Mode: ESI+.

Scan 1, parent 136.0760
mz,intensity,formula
67.055,28,C5H7+ loss of C3H3NO
68.050,30,C4H6N+ loss of C4H4O
69.034,85,C4H5O+ loss of C4H5N
79.055,30,C6H7+ loss of C2H3NO
80.050,34,C5H6N+ loss of C3H4O
81.071,44,C6H9+ loss of C2HNO
91.055,49,C7H7+ loss of CH3NO
93.058,6,
93.071,16,C7H9+ loss of HNCO
94.042,36,C6H6O+•
94.066,6,C6H8N+ loss of C2H2O
95.050,14,C6H7O+ loss of C2H3N
95.086,22,
108.082,26,C7H10N+ loss of CO
109.065,34,C7H9O+ loss of HCN
109.077,20,
109.102,17,
118.066,58,C8H8N+ loss of H2O
119.086,6,
122.037,108,
136.076,999,precursor
Assignment: The ion is C8H10NO+. RT = 7.0 min

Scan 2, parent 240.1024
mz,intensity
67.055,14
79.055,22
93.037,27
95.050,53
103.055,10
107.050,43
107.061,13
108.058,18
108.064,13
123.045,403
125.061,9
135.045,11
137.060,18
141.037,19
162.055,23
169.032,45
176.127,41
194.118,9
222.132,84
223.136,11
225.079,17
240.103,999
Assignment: Formula candidates: C15H14NO2+ (55% of fragment height). The first would be C15H13NO2 as [M+H]+. Assuming C15H14NO2+: fragment formulas: 162.055 C9H8NO2+, 137.060 C8H9O2+, 123.045 C7H7O2+, 107.050 C7H7O+, 95.050 C6H7O+, 79.055 C6H7+. RT = 7.1 min

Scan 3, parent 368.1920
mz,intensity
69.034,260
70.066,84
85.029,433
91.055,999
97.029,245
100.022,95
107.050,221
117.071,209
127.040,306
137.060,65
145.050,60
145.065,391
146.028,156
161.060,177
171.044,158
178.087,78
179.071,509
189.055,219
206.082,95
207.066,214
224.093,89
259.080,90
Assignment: By mass alone: 145.065 C10H9O+, 145.050 C6H9O4+, 127.040 C6H7O3+, 117.071 C9H9+, 107.050 C7H7O+, 97.029 C5H5O2+, 91.055 C7H7+, 85.029 C4H5O2+, 70.066 C4H8N+. Possible markers: 91.055 (benzyl or tropylium). RT = 7.1 min

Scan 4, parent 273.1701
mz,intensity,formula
79.055,206,C6H7+
81.071,187,C6H9+
91.055,207,C7H7+
93.071,293,C7H9+
101.060,195,C5H9O2+
103.055,464,C8H7+
107.050,999,C7H7O+
119.086,195,C9H11+
126.056,536,
131.050,324,C9H7O+
133.065,204,C9H9O+
140.047,314,C7H8O3+•
147.080,189,
151.076,385,
155.071,221,C8H11O3+
168.102,220,
184.037,245,
199.061,286,
219.138,194,
228.123,189,
229.098,312,
237.149,197,C14H21O3+ loss of 2 H2O
Assignment: Tentative composition C14H25O5+. RT = 7.1 min.
Chance of each structure for C14H24O5 [M+H]+: COC1OC2(C)CCC3CCCC(CCO)C31OO2 (0.14); COC(CO)CC(OC)C(C)C1CC(C)=CC(=O)O1 (0.04); something else (0.82)

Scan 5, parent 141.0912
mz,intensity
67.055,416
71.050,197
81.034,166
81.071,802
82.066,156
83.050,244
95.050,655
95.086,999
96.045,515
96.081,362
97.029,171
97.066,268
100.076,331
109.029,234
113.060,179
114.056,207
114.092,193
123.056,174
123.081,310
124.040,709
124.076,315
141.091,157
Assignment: Losses from the precursor: H2O to 123.081, CH2O2 to 95.086, C2H6O to 95.050, C2H4O2 to 81.071. By mass alone: 123.081 C8H11O+, 113.060 C6H9O2+, 100.076 C5H10NO+, 97.066 C6H9O+, 97.029 C5H5O2+, 96.081 C6H10N+, 96.045 C5H6NO+, 95.086 C7H11+, 95.050 C6H7O+, 83.050 C5H7O+, 82.066 C5H8N+, 81.071 C6H9+, 81.034 C5H5O+. RT = 7.0 min

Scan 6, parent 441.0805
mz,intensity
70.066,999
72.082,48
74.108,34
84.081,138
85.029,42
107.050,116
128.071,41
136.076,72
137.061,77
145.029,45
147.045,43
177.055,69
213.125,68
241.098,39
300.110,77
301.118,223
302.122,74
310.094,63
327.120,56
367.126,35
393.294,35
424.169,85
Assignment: By mass alone: 137.061 C8H9O2+, 107.050 C7H7O+, 84.081 C5H10N+, 70.066 C4H8N+. Possible markers: 70.066 (proline immonium). RT = 7.0 min

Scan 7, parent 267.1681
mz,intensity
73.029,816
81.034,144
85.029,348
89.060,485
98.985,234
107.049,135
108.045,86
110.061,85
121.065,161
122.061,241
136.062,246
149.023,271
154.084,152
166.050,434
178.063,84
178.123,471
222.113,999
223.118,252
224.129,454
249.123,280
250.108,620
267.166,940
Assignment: By mass alone: 136.062 C5H6N5+, 89.060 C4H9O2+, 85.029 C4H5O2+, 73.029 C3H5O2+. Possible markers: 136.062 (protonated adenine), 89.060 (polyethylene glycol unit). RT = 7.1 min

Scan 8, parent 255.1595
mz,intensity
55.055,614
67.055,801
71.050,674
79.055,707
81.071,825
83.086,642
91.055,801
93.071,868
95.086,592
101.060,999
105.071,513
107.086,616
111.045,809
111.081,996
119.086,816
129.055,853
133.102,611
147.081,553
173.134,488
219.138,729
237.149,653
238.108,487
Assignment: Losses from the precursor: H2O to 237.149, 2 H2O to 219.138. By mass alone: 133.102 C10H13+, 129.055 C6H9O3+, 119.086 C9H11+, 111.081 C7H11O+, 111.045 C6H7O2+, 107.086 C8H11+, 105.071 C8H9+, 101.060 C5H9O2+, 95.086 C7H11+, 93.071 C7H9+, 91.055 C7H7+, 83.086 C6H11+, 81.071 C6H9+, 79.055 C6H7+, 71.050 C4H7O+, 67.055 C5H7+. Possible markers: 91.055 (benzyl or tropylium). RT = 7.0 min

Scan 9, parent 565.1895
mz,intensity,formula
69.034,200,C4H5O+
70.066,69,
81.034,80,C5H5O+
85.029,753,C4H5O2+
91.055,676,C7H7+
97.029,315,C5H5O2+
99.045,60,C5H7O2+
107.050,105,C7H7O+
109.029,70,C6H5O2+
117.070,114,C9H9+
127.040,479,C6H7O3+
145.050,335,C6H9O4+
145.065,284,C10H9O+
161.060,84,C10H9O2+
179.071,788,C10H11O3+
189.055,212,C11H9O3+
207.066,77,C11H11O4+
225.077,127,C11H13O5+
271.098,79,C16H15O4+
351.109,92,C17H19O8+
369.119,999,C17H21O9+
565.185,174,
Assignment: Ion C25H34NaO13+, likely [M+Na]+ of C25H34O13; structure open. This ion alone may not settle the call. RT = 7.0 min

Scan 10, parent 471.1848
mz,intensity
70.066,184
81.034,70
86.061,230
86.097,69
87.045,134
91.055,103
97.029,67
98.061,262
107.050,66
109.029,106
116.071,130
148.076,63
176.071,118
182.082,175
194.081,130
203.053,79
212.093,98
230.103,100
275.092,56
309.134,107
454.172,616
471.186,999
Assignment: Losses from the precursor: C6H10O5 to 309.134. By mass alone: 116.071 C5H10NO2+, 109.029 C6H5O2+, 107.050 C7H7O+, 98.061 C5H8NO+, 97.029 C5H5O2+, 91.055 C7H7+, 87.045 C4H7O2+, 86.097 C5H12N+, 86.061 C4H8NO+, 81.034 C5H5O+, 70.066 C4H8N+. Possible markers: 91.055 (benzyl or tropylium), 70.066 (proline immonium). RT = 7.0 min

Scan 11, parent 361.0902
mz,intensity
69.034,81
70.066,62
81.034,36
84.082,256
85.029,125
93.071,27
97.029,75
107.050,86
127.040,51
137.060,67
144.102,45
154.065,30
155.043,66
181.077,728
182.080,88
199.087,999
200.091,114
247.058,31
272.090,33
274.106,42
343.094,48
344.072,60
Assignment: By mass alone: 137.060 C8H9O2+, 127.040 C6H7O3+, 107.050 C7H7O+, 97.029 C5H5O2+, 85.029 C4H5O2+, 84.082 C5H10N+, 70.066 C4H8N+, 69.034 C4H5O+. Possible markers: 84.082 (lysine or pipecolate immonium). RT = 7.1 min

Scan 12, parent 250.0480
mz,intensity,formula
84.045,97,C4H6NO+
91.055,59,C7H7+
98.985,999,C2H4KO2+
105.071,356,C8H9+
107.050,76,C7H7O+
117.071,57,C9H9+
122.097,152,C8H12N+
132.082,201,C9H10N+
173.072,122,
174.993,76,
177.055,71,C10H9O3+ loss of H4KNO
178.087,90,
187.087,83,
191.071,72,
203.118,61,
204.066,79,
204.139,79,
215.082,165,
232.060,119,
233.093,141,
233.119,72,
234.113,109,
Assignment: Tentative composition C10H13KNO4+. This ion alone may not settle the call. RT = 7.0 min

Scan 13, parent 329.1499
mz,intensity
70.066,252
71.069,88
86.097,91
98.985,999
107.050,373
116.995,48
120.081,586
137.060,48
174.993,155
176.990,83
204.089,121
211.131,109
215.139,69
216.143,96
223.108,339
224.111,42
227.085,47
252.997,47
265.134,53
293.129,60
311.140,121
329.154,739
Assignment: Losses from the precursor: H2O to 311.140. By mass alone: 120.081 C8H10N+, 107.050 C7H7O+, 86.097 C5H12N+. Possible markers: 120.081 (phenylalanine immonium). RT = 7.0 min

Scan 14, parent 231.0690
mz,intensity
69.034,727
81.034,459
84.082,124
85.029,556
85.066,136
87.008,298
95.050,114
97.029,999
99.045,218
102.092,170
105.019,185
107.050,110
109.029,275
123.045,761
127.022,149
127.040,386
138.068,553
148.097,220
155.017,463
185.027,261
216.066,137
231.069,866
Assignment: Losses from the precursor: C2H6O to 185.027. By mass alone: 127.040 C6H7O3+, 123.045 C7H7O2+, 109.029 C6H5O2+, 107.050 C7H7O+, 105.019 C3H5O4+, 99.045 C5H7O2+, 97.029 C5H5O2+, 95.050 C6H7O+, 87.008 C3H3O3+, 85.066 C5H9O+, 85.029 C4H5O2+, 81.034 C5H5O+, 69.034 C4H5O+. RT = 7.1 min

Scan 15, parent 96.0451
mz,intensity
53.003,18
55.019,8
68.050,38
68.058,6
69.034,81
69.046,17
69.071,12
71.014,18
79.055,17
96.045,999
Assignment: Losses from the precursor: HCN to 69.034, CO to 68.050. By mass alone: 69.034 C4H5O+, 68.050 C4H6N+, 55.019 C3H3O+. RT = 7.0 min

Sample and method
Organism or sample type: Cyrtopodium glutiniferum
Instrument: Q Exactive Plus
Preparation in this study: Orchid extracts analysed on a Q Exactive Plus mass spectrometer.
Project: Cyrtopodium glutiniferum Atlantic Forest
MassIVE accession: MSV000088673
